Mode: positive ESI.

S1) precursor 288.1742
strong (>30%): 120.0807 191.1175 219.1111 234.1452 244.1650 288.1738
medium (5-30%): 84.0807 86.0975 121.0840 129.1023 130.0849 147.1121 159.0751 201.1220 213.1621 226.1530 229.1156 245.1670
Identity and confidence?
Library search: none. No confident formula. Low-mass fragments fit 147.1121 C6H15N2O2+, 129.1023 C6H13N2O+, 84.0807 C5H10N+. Retention 1.8 min.

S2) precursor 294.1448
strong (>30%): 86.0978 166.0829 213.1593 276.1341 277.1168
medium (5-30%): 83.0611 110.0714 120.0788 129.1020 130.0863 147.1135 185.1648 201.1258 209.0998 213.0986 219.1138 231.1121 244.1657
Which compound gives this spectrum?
Likely Gln-Phe, NC(=O)CCC(N)C(=O)NC(Cc1ccccc1)C(=O)O or a close isomer (C14H19N3O4, [M+H]+). Retention 1.8 min.
Ranked candidates for C14H19N3O4 [M+H]+: Gln-Phe, NC(=O)CCC(N)C(=O)NC(Cc1ccccc1)C(=O)O 0.72; NC(=O)CCC(N)C(=O)OC(=O)C(N)Cc1ccccc1 0.03; something else 0.25
Fragment ions: 277.1168 C14H17N2O4+ (loss of NH3); 276.1341 C14H18N3O3+ (loss of H2O); 231.1121 C13H15N2O2+ (loss of CH5NO2); 219.1138 C12H15N2O2+ (loss of C2H5NO2); 213.0986 C10H15NO4+•; 201.1258 C12H15N3+•; 166.0829 C4H12N3O4+; 147.1135 C6H15N2O2+; 130.0863 C6H12NO2+; 129.1020 C6H13N2O+; 110.0714 C5H8N3+; 83.0611 C4H7N2+

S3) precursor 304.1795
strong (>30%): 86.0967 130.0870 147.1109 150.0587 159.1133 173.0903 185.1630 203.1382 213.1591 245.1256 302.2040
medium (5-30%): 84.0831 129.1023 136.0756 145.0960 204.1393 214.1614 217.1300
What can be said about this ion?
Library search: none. No confident formula. Low-mass fragments fit 145.0960 C6H13N2O2+, 130.0870 C6H12NO2+, 129.1023 C6H13N2O+, 86.0967 C5H12N+. Retention 1.9 min.

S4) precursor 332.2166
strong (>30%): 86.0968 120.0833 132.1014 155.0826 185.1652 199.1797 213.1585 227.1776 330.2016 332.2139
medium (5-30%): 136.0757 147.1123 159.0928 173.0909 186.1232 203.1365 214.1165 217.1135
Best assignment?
Ion formula probably C15H30N3O5+. Retention 1.9 min.
Ranked candidates for C15H29N3O5 [M+H]+: Leu-Ser-Leu, CC(C)CC(N)C(=O)NC(CO)C(=O)NC(CC(C)C)C(=O)O 0.05; Ile-Ser-Ile, CCC(C)C(N)C(=O)NC(CO)C(=O)NC(C(=O)O)C(C)CC 0.04; Leu-Val-Thr, CC(C)CC(N)C(=O)NC(C(=O)NC(C(=O)O)C(C)O)C(C)C 0.04; Ile-Leu-Ser, CCC(C)C(N)C(=O)NC(CC(C)C)C(=O)NC(CO)C(=O)O 0.03; something else 0.84
Fragment ions: 332.2139 precursor; 213.1585 C11H21N2O2+; 199.1797 C11H23N2O+; 186.1232 C8H16N3O2+; 185.1652 C10H21N2O+; 173.0909 C7H13N2O3+; 147.1123 C6H15N2O2+; 136.0757 C8H10NO+; 132.1014 C6H14NO2+; 86.0968 C5H12N+

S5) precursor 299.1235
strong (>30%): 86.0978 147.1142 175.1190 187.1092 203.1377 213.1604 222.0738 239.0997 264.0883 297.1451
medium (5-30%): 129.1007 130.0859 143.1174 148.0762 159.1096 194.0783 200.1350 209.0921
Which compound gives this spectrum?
Ion formula C13H19N2O6+; adduct and structure open. A better scan would help confirm this. Retention 1.9 min.

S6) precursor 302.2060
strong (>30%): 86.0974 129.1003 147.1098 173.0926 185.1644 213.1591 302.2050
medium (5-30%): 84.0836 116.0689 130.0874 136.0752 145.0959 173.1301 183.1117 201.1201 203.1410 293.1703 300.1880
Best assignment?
Ion formula probably C14H28N3O4+. A better scan would help confirm this. Retention 1.9 min.

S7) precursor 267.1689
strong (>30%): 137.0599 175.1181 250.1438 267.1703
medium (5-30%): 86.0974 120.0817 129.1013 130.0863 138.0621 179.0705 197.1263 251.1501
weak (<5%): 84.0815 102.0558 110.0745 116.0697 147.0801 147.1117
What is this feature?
Ion formula probably C14H23N2O3+. Retention 1.9 min.
Fragment ions: 267.1703 precursor; 250.1438 C14H20NO3+ (loss of NH3); 179.0705 C10H11O3+ (loss of C4H12N2); 147.1117 C6H15N2O2+; 147.0801 C10H11O+; 137.0599 C8H9O2+; 130.0863 C6H12NO2+; 129.1013 C6H13N2O+; 116.0697 C5H10NO2+; 102.0558 C4H8NO2+; 84.0815 C5H10N+

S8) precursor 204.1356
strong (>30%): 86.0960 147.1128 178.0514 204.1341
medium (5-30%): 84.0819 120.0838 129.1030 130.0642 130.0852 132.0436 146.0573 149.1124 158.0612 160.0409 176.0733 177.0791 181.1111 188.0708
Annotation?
Ion formula probably C8H18N3O3+. This spectrum alone may not be enough to confirm it. Retention 2.0 min.

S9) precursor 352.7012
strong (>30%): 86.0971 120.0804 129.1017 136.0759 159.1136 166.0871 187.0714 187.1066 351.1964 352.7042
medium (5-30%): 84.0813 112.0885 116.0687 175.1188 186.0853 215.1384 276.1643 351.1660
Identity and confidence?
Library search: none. No confident formula. Low-mass fragments fit 136.0759 C8H10NO+, 120.0804 C8H10N+, 86.0971 C5H12N+, 84.0813 C5H10N+. Retention 2.0 min.

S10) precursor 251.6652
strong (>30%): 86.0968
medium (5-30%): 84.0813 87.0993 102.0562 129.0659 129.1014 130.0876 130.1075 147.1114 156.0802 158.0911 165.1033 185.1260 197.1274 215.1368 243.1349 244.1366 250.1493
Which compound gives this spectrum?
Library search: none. No confident formula. Retention 2.1 min.

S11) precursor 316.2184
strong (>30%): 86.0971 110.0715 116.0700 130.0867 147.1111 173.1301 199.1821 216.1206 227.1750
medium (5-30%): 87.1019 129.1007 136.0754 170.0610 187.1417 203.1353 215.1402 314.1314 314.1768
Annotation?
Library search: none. No confident formula. Low-mass fragments fit 116.0700 C5H10NO2+, 86.0971 C5H12N+. Retention 2.1 min.

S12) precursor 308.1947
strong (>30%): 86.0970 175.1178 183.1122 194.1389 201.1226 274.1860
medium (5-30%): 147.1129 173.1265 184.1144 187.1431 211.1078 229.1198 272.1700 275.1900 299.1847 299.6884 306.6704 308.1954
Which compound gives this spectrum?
Ion C16H26N3O3+, likely [M+H]+ of C16H25N3O3; structure open. Retention 2.1 min.

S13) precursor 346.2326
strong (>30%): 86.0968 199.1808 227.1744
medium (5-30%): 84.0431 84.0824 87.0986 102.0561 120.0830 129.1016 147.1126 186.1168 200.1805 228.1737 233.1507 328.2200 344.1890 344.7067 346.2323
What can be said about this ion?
Ion C16H32N3O5+, likely [M+H]+ of C16H31N3O5; structure open. Likely class: Polypeptides. A better scan would help confirm this. Retention 2.1 min.
Fragment ions: 346.2323 precursor; 233.1507 C13H19N3O+•; 227.1744 C12H23N2O2+; 199.1808 C11H23N2O+; 147.1126 C6H15N2O2+; 129.1016 C6H13N2O+; 86.0968 C5H12N+

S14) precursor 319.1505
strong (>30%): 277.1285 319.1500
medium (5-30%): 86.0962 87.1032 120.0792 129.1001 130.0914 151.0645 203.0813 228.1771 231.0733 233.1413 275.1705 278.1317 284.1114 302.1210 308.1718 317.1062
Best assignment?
Ion formula probably C14H19N6O3+. A better scan would help confirm this. Retention 2.1 min.

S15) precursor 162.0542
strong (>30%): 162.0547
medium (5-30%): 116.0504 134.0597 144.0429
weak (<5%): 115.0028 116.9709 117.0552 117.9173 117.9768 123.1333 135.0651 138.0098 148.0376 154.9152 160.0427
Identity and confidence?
Ion formula C9H8NO2+; adduct and structure open. A better scan would help confirm this. Retention 2.2 min.

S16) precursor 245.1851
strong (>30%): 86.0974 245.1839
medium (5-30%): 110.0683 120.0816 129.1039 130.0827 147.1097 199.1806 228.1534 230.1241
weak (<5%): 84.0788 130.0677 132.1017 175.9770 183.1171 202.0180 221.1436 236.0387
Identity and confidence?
Ion C12H25N2O3+, likely [M+H]+ of C12H24N2O3; structure open. Retention 2.2 min.

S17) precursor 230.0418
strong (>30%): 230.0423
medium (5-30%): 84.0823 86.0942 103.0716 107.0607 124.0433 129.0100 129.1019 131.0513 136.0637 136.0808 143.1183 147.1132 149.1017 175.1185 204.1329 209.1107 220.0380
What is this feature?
Ion formula C10H9NNaO4+; adduct and structure open. This ion alone may not settle the call. Retention 2.2 min.

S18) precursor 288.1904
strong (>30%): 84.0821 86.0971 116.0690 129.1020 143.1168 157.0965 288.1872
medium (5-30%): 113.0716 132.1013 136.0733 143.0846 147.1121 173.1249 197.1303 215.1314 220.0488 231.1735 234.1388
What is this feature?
Ion formula probably C13H26N3O4+. A better scan would help confirm this. Retention 2.2 min.
Ranked candidates for C13H25N3O4 [M+H]+: Gly-Ile-Val, CCC(C)C(NC(=O)CN)C(=O)NC(C(=O)O)C(C)C 0.11; Val-Gly-Ile, CCC(C)C(NC(=O)CNC(=O)C(N)C(C)C)C(=O)O 0.07; Gly-Val-Ile, CCC(C)C(NC(=O)C(NC(=O)CN)C(C)C)C(=O)O 0.04; Ile-Gly-Val, CCC(C)C(N)C(=O)NCC(=O)NC(C(=O)O)C(C)C 0.03; something else 0.75
Fragment ions: 157.0965 C7H13N2O2+; 147.1121 C6H15N2O2+; 143.1168 C7H15N2O+; 143.0846 C11H11+; 132.1013 C6H14NO2+; 129.1020 C6H13N2O+; 113.0716 C5H9N2O+; 86.0971 C5H12N+

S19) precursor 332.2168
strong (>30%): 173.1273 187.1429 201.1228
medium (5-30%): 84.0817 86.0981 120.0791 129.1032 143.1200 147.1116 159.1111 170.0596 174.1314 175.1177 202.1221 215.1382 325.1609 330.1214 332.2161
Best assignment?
Ion formula probably C15H30N3O5+. Retention 2.3 min.
Ranked candidates for C15H29N3O5 [M+H]+: Ser-Leu-Leu, CC(C)CC(NC(=O)C(CC(C)C)NC(=O)C(N)CO)C(=O)O 0.20; Ser-Ile-Ile, CCC(C)C(NC(=O)C(NC(=O)C(N)CO)C(C)CC)C(=O)O 0.07; Ser-Leu-Ile, CCC(C)C(NC(=O)C(CC(C)C)NC(=O)C(N)CO)C(=O)O 0.06; Ser-Ile-Leu, CCC(C)C(NC(=O)C(N)CO)C(=O)NC(CC(C)C)C(=O)O 0.05; Thr-Val-Leu, CC(C)CC(NC(=O)C(NC(=O)C(N)C(C)O)C(C)C)C(=O)O 0.05; something else 0.57
Fragment ions: 332.2161 precursor; 215.1382 C10H19N2O3+; 202.1221 C13H16NO+; 201.1228 C9H17N2O3+; 187.1429 C9H19N2O2+; 173.1273 C8H17N2O2+; 170.0596 C11H8NO+; 147.1116 C6H15N2O2+; 84.0817 C5H10N+

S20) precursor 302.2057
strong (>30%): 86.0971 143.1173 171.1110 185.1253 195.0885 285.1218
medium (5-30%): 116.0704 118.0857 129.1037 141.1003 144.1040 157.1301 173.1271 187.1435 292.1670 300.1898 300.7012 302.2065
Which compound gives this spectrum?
Ion formula C14H28N3O4+; adduct and structure open. A better scan would help confirm this. Retention 2.3 min.

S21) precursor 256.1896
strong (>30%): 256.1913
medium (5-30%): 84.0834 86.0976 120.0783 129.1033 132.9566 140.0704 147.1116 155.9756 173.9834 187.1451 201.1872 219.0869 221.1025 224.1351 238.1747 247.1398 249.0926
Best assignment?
Ion formula probably C14H26NO3+. Retention 2.3 min.

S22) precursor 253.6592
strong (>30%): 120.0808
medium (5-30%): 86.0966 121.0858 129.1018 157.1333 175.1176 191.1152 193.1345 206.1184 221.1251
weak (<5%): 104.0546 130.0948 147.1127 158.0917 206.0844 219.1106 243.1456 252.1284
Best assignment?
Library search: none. No confident formula. Retention 2.3 min.

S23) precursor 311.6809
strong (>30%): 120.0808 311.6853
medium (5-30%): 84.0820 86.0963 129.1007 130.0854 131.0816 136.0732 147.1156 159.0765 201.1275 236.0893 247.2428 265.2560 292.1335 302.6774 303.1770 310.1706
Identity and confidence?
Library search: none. No confident formula. Low-mass fragments fit 86.0963 C5H12N+. Retention 2.3 min.

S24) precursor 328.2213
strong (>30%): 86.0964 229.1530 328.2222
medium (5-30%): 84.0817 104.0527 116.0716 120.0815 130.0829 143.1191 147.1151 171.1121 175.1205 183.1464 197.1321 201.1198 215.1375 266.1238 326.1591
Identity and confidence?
Ion formula probably C16H30N3O4+. Retention 2.3 min.

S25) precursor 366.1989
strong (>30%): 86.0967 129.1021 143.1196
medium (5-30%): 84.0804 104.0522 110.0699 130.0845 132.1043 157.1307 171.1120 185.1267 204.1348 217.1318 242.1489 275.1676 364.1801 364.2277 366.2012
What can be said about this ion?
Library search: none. No confident formula. Low-mass fragments fit 86.0967 C5H12N+, 84.0804 C5H10N+. Retention 2.3 min.

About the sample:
Organism: Mus musculus
Acquired on: maXis
Time: 6 months
Material: feces
Antibiotics: none
Method: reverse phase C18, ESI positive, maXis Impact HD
Health: NASH, lean
Strain: C57Bl/6
Genotype: wild type
Extract: ethanol-water (9:1)
Treatment: normal chow diet
Title: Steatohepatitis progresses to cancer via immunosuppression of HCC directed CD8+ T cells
